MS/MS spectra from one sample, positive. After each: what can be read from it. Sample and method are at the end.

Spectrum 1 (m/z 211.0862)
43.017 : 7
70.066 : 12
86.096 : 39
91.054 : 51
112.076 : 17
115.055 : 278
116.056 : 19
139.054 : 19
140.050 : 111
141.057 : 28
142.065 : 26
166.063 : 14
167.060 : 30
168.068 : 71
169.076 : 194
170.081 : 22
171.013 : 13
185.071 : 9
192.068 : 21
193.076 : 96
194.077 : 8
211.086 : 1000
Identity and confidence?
Tentatively 1-acetyl beta carboline, CC(=O)c1nccc2c1[nH]c1ccccc12 or a related isomer (C13H10N2O, [M+H]+). Estimated probability 0.58. tR 7.7 min.
Possible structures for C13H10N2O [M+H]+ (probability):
- 1-acetyl beta carboline, CC(=O)c1nccc2c1[nH]c1ccccc12 47%
- 1-(1H-perimidin-2-yl)ethanone, CC(=O)C1=Nc2cccc3cccc(c23)N1 6%
- 1-(9H-pyrido[3,4-b]indol-4-yl)ethanone, CC(=O)c1cncc2[nH]c3ccccc3c12 3%
- not listed 44%
Peak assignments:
- m/z 211.086 precursor
- m/z 193.076 C13H9N2+ loss of H2O
- m/z 169.076 C11H9N2+ loss of C2H2O
- m/z 168.068 C11H8N2+•
- m/z 167.060 C11H7N2+ loss of C2H4O
- m/z 142.065 C10H8N+ loss of C3H3NO
- m/z 141.057 C10H7N+•
- m/z 140.050 C10H6N+ loss of C3H5NO
- m/z 139.054 C11H7+ loss of C2H4N2O
- m/z 115.055 C9H7+ loss of C4H4N2O
- m/z 91.054 C7H7+ loss of C6H4N2O

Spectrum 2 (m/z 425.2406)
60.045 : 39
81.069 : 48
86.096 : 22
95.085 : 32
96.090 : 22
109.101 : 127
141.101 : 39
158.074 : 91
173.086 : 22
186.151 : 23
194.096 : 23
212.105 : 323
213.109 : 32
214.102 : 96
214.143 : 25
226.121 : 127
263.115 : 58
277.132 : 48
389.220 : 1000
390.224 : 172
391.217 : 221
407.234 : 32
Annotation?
Mass differences fit 2 H2O to 389.220. Small ions: 109.101 C8H13+. tR 7.6 min.

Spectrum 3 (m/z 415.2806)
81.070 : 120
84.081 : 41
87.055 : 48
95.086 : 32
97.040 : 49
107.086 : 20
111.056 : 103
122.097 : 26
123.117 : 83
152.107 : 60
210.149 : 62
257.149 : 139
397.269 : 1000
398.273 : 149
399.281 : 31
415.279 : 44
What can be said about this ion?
Likely formula C21H38N2O6 ([M+H]+, ion C21H39N2O6+). Estimated probability 0.82. tR 7.7 min.
Possible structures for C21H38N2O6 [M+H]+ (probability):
- Epopromycin B, CC(C)CCCCCC(=O)NC(CO)C(=O)NC(CC(C)C)C(=O)C1(CO)CO1 31%
- not listed 69%
Peak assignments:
- m/z 415.279 precursor
- m/z 397.269 C21H37N2O5+ loss of H2O
- m/z 257.149 C12H21N2O4+ loss of C9H18O2
- m/z 210.149 C12H20NO2+
- m/z 152.107 C9H14NO+
- m/z 123.117 C9H15+
- m/z 111.056 C5H7N2O+
- m/z 97.040 C4H5N2O+
- m/z 87.055 C3H7N2O+
- m/z 84.081 C5H10N+
- m/z 81.070 C6H9+

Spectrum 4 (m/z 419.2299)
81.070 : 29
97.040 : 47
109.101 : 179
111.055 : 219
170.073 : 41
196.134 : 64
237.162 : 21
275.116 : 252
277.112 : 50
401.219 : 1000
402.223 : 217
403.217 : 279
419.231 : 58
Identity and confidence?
Mass differences fit H2O to 401.219. Small ions: 111.055 C5H7N2O+, 109.101 C8H13+. tR 7.7 min.

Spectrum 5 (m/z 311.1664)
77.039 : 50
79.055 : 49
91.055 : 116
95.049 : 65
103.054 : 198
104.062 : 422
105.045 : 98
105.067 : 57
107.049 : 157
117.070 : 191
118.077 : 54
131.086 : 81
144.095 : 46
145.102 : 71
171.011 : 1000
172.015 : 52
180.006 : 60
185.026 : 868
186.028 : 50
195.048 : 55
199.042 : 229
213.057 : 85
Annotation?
Ranked ion formulas (unconfirmed): C17H27O3S+ 0.14. Small ions: 131.086 C10H11+, 117.070 C9H9+, 107.049 C7H7O+, 105.045 C6H5N2+, 103.054 C8H7+. tR 7.7 min.

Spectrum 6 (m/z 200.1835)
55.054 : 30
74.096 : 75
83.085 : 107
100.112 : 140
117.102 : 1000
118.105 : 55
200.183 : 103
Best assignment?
Unassigned. tR 7.5 min.

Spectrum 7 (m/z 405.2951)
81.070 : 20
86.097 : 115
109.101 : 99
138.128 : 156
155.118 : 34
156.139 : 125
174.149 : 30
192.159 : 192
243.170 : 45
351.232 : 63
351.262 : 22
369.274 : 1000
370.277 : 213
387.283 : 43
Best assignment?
Tentatively CC(C)CCCCC(=O)NC(CO)C(=O)NC(CC(C)C)C(O)C(C)(O)CO or a related isomer (C20H40N2O6, [M+H]+). Class: Carboxylic acids and derivatives. Estimated probability 0.50. tR 7.5 min.
Possible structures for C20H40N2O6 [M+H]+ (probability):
- CC(C)CCCCC(=O)NC(CO)C(=O)NC(CC(C)C)C(O)C(C)(O)CO 40%
- not listed 60%
Peak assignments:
- m/z 387.283 C20H39N2O5+ loss of H2O
- m/z 369.274 C20H37N2O4+ loss of 2 H2O
- m/z 243.170 C12H23N2O3+ loss of C8H18O3
- m/z 192.159 C9H22NO3+
- m/z 156.139 C9H18NO+
- m/z 138.128 C9H16N+
- m/z 109.101 C8H13+
- m/z 86.097 C5H12N+

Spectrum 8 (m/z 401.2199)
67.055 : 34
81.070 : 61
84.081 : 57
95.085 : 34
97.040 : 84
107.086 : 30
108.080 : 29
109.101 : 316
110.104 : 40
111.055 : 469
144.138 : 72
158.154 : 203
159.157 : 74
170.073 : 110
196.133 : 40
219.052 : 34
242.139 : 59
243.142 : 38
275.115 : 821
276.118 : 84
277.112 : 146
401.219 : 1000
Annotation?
Small ions: 111.055 C5H7N2O+, 109.101 C8H13+, 97.040 C4H5N2O+, 84.081 C5H10N+, 81.070 C6H9+. tR 7.7 min.

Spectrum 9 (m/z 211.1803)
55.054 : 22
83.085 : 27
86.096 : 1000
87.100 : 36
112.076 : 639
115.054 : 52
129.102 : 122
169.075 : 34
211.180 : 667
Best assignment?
Likely N-cyclohexylpiperidine-1-carboxamide, O=C(NC1CCCCC1)N1CCCCC1 (C12H22N2O, [M+H]+). Estimated probability 0.72. tR 7.6 min.
Possible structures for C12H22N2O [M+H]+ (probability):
- N-cyclohexylpiperidine-1-carboxamide, O=C(NC1CCCCC1)N1CCCCC1 72%
- not listed 28%
Peak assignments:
- m/z 211.180 precursor
- m/z 129.102 C6H13N2O+ (piece *NC(=O)N1CCCCC1)
- m/z 115.054 C9H7+ loss of C3H16N2O
- m/z 112.076 C6H10NO+ (piece *C(=O)N1CCCCC1)
- m/z 86.096 C5H12N+ (piece *N1CCCCC1)

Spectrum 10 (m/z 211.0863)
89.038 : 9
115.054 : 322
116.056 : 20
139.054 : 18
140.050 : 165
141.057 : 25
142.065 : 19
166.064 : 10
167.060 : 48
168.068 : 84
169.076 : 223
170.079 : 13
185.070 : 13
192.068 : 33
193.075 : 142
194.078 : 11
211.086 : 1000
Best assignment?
Tentatively 1-acetyl beta carboline, CC(=O)c1nccc2c1[nH]c1ccccc12 or a related isomer (C13H10N2O, [M+H]+). Estimated probability 0.58. tR 7.7 min.
Possible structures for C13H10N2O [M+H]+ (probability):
- 1-acetyl beta carboline, CC(=O)c1nccc2c1[nH]c1ccccc12 48%
- 1-(1H-perimidin-2-yl)ethanone, CC(=O)C1=Nc2cccc3cccc(c23)N1 6%
- 1-(9H-pyrido[3,4-b]indol-4-yl)ethanone, CC(=O)c1cncc2[nH]c3ccccc3c12 3%
- not listed 43%
Peak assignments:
- m/z 211.086 precursor
- m/z 193.075 C13H9N2+ loss of H2O
- m/z 192.068 C13H8N2+•
- m/z 185.070 C11H9N2O+ loss of C2H2
- m/z 169.076 C11H9N2+ loss of C2H2O
- m/z 168.068 C11H8N2+•
- m/z 167.060 C11H7N2+ loss of C2H4O
- m/z 142.065 C10H8N+ loss of C3H3NO
- m/z 140.050 C10H6N+ loss of C3H5NO
- m/z 139.054 C11H7+ loss of C2H4N2O
- m/z 115.054 C9H7+ loss of C4H4N2O

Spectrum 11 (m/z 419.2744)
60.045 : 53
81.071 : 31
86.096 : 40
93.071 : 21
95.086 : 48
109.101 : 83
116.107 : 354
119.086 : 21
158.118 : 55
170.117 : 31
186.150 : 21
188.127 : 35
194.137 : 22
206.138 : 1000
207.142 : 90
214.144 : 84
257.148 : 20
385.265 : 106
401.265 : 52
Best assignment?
Likely formula C20H38N2O7 ([M+H]+, ion C20H39N2O7+). Class: Carboxylic acids and derivatives. Estimated probability 0.71. tR 7.5 min.
Peak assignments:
- m/z 401.265 C20H37N2O6+ loss of H2O
- m/z 214.144 C11H20NO3+
- m/z 206.138 C9H20NO4+
- m/z 158.118 C8H16NO2+
- m/z 116.107 C6H14NO+
- m/z 109.101 C8H13+
- m/z 95.086 C7H11+
- m/z 86.096 C5H12N+
- m/z 60.045 C2H6NO+

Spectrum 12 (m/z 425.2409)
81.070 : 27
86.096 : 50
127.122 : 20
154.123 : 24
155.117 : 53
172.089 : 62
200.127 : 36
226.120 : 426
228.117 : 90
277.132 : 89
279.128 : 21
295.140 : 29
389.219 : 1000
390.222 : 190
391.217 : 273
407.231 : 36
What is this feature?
Likely formula C20H38N2O5 ([M+K]+, ion C20H38KN2O5+). This ion alone may not settle the call. Estimated probability 0.76. tR 7.6 min.
Peak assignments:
- m/z 389.219 C20H34KN2O3+ loss of 2 H2O
- m/z 277.132 C13H22KN2O2+ loss of C7H16O3
- m/z 226.120 C10H21KNO2+ loss of C10H17NO3
- m/z 155.117 C8H15N2O+
- m/z 86.096 C5H12N+

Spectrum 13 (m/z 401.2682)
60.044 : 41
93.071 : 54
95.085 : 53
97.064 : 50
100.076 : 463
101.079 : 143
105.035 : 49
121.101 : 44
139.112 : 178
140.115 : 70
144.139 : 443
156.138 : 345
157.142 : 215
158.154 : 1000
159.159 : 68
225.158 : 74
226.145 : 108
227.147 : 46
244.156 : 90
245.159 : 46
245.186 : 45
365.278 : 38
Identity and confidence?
Small ions: 144.139 C8H18NO+, 100.076 C5H10NO+, 95.085 C7H11+, 93.071 C7H9+. tR 7.6 min.

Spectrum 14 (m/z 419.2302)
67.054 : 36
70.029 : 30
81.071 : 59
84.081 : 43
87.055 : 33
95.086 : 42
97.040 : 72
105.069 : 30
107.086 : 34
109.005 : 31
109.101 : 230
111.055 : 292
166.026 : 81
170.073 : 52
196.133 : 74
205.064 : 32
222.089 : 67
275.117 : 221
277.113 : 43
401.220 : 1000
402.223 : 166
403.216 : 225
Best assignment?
Ranked ion formulas (unconfirmed): C24H32N2NaO3+ 0.22. Mass differences fit H2O to 401.220. Small ions: 111.055 C5H7N2O+, 109.101 C8H13+, 97.040 C4H5N2O+. tR 7.8 min.

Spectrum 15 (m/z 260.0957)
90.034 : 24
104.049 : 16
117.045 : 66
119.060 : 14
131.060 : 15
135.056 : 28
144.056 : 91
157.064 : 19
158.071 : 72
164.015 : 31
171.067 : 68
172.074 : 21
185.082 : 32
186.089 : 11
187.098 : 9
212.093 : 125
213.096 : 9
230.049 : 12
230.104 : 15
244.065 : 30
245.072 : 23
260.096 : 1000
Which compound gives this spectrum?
Likely formula C12H13N5S ([M+H]+, ion C12H14N5S+). Estimated probability 0.87. tR 7.8 min.
Peak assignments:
- m/z 260.096 precursor
- m/z 245.072 C11H11N5S+•
- m/z 244.065 C11H10N5S+ loss of CH4
- m/z 230.049 C10H8N5S+ loss of C2H6
- m/z 212.093 C11H10N5+ loss of CH4S
- m/z 187.098 C10H11N4+ loss of C2H3NS
- m/z 185.082 C10H9N4+ loss of C2H5NS
- m/z 172.074 C9H8N4+•
- m/z 171.067 C9H7N4+ loss of C3H7NS
- m/z 164.015 C6H4N4S+•
- m/z 158.071 C9H8N3+ loss of C3H6N2S
- m/z 157.064 C9H7N3+•
- m/z 144.056 C8H6N3+ loss of C4H8N2S
- m/z 131.060 C8H7N2+ loss of C4H7N3S
- m/z 119.060 C7H7N2+ loss of C5H7N3S
- m/z 117.045 C7H5N2+ loss of C5H9N3S
- m/z 104.049 C7H6N+ loss of C5H8N4S
- m/z 90.034 C6H4N+ loss of C6H10N4S

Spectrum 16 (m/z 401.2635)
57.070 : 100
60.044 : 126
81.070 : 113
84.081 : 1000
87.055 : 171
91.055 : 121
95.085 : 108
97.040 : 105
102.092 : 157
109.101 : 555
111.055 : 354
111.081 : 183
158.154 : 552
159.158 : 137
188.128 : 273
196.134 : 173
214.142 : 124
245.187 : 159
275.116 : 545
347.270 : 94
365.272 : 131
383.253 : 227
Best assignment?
Likely formula C20H36N2O6 ([M+H]+, ion C20H37N2O6+). Estimated probability 0.78. tR 7.8 min.
Possible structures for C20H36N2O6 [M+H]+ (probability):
- CC(C)CCCCC(=O)NC(CO)C(=O)NC(CC(C)C)C(=O)C1(CO)CO1 38%
- not listed 62%
Peak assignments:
- m/z 383.253 C20H35N2O5+ loss of H2O
- m/z 245.187 C12H25N2O3+ loss of C8H12O3
- m/z 196.134 C11H18NO2+
- m/z 188.128 C9H18NO3+
- m/z 158.154 C9H20NO+
- m/z 111.081 C7H11O+
- m/z 111.055 C5H7N2O+
- m/z 109.101 C8H13+
- m/z 102.092 C5H12NO+
- m/z 97.040 C4H5N2O+
- m/z 95.085 C7H11+
- m/z 91.055 C7H7+
- m/z 87.055 C3H7N2O+
- m/z 84.081 C5H10N+
- m/z 81.070 C6H9+
- m/z 60.044 C2H6NO+
- m/z 57.070 C4H9+

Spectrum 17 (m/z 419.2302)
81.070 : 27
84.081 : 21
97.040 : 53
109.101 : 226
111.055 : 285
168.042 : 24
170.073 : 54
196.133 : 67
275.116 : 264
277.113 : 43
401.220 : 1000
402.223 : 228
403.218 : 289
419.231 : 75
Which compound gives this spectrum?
Mass differences fit H2O to 401.220. Small ions: 111.055 C5H7N2O+, 109.101 C8H13+, 97.040 C4H5N2O+. tR 7.7 min.

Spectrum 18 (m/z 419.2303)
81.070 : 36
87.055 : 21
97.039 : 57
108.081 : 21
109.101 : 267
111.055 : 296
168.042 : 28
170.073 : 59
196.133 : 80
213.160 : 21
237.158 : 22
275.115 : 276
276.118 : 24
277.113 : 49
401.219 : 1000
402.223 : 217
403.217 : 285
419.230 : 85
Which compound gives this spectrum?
Ranked ion formulas (unconfirmed): C24H32N2NaO3+ 0.09. Mass differences fit H2O to 401.219. Small ions: 111.055 C5H7N2O+, 109.101 C8H13+, 97.039 C4H5N2O+. tR 7.7 min.

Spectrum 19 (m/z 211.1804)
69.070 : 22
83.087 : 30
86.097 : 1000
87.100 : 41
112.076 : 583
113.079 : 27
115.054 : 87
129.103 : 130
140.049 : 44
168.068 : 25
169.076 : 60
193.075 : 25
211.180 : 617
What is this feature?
Likely N-cyclohexylpiperidine-1-carboxamide, O=C(NC1CCCCC1)N1CCCCC1 (C12H22N2O, [M+H]+). Estimated probability 0.72. tR 7.6 min.
Possible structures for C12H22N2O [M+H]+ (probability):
- N-cyclohexylpiperidine-1-carboxamide, O=C(NC1CCCCC1)N1CCCCC1 72%
- not listed 28%
Peak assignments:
- m/z 211.180 precursor
- m/z 129.103 C6H13N2O+ (piece *NC(=O)N1CCCCC1)
- m/z 115.054 C9H7+ loss of C3H16N2O
- m/z 112.076 C6H10NO+ (piece *C(=O)N1CCCCC1)
- m/z 86.097 C5H12N+ (piece *N1CCCCC1)

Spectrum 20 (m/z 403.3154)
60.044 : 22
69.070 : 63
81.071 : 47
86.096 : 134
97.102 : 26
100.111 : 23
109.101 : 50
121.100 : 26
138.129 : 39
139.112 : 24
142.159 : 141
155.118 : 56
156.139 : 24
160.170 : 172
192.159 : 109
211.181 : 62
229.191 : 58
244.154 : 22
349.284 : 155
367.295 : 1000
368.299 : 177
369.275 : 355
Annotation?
Ranked ion formulas (unconfirmed): C21H43N2O5+ 0.46. Mass differences fit 2 H2O to 367.295, 3 H2O to 349.284. Small ions: 160.170 C9H22NO+, 155.118 C8H15N2O+, 142.159 C9H20N+, 86.096 C5H12N+, 69.070 C5H9+. tR 7.7 min.

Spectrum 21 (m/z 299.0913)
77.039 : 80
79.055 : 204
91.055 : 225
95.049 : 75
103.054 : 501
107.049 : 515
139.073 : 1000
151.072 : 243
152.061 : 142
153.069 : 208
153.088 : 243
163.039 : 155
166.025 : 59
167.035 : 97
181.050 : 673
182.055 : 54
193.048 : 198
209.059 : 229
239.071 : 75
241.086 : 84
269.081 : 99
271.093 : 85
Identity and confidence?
Likely formula C17H14O5 ([M+H]+, ion C17H15O5+). Estimated probability 0.92. tR 7.7 min.
Peak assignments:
- m/z 269.081 C16H13O4+ loss of CH2O
- m/z 241.086 C15H13O3+ loss of C2H2O2
- m/z 239.071 C15H11O3+ loss of C2H4O2
- m/z 209.059 C14H9O2+ loss of C3H6O3
- m/z 193.048 C10H9O4+ loss of C7H6O
- m/z 181.050 C9H9O4+ loss of C8H6O
- m/z 167.035 C8H7O4+ loss of C9H8O
- m/z 163.039 C9H7O3+ loss of C8H8O2
- m/z 153.069 C12H9+ loss of C5H6O5
- m/z 152.061 C12H8+•
- m/z 107.049 C7H7O+ loss of C10H8O4
- m/z 103.054 C8H7+ loss of C9H8O5
- m/z 95.049 C6H7O+
- m/z 91.055 C7H7+
- m/z 79.055 C6H7+
- m/z 77.039 C6H5+

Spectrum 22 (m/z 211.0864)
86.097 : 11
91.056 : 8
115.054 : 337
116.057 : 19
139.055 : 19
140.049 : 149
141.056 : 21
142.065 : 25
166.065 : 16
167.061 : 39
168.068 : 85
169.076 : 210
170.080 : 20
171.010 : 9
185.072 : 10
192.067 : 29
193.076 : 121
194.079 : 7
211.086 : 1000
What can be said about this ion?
Tentatively 1-acetyl beta carboline, CC(=O)c1nccc2c1[nH]c1ccccc12 or a related isomer (C13H10N2O, [M+H]+). Estimated probability 0.58. tR 7.7 min.
Possible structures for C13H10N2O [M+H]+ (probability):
- 1-acetyl beta carboline, CC(=O)c1nccc2c1[nH]c1ccccc12 48%
- 1-(1H-perimidin-2-yl)ethanone, CC(=O)C1=Nc2cccc3cccc(c23)N1 6%
- 1-(9H-pyrido[3,4-b]indol-4-yl)ethanone, CC(=O)c1cncc2[nH]c3ccccc3c12 3%
- not listed 43%
Peak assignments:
- m/z 211.086 precursor
- m/z 193.076 C13H9N2+ loss of H2O
- m/z 169.076 C11H9N2+ loss of C2H2O
- m/z 168.068 C11H8N2+•
- m/z 167.061 C11H7N2+ loss of C2H4O
- m/z 166.065 C12H8N+ loss of CH3NO
- m/z 142.065 C10H8N+ loss of C3H3NO
- m/z 140.049 C10H6N+ loss of C3H5NO
- m/z 139.055 C11H7+ loss of C2H4N2O
- m/z 115.054 C9H7+ loss of C4H4N2O

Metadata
Organism or sample type: Streptomyces sp. BRA-346
Mass spectrometer: ESI-qQTOF Impact II
Medium: A1 medium
Treatment: sodium butyrate
Dose: 50 uM
Data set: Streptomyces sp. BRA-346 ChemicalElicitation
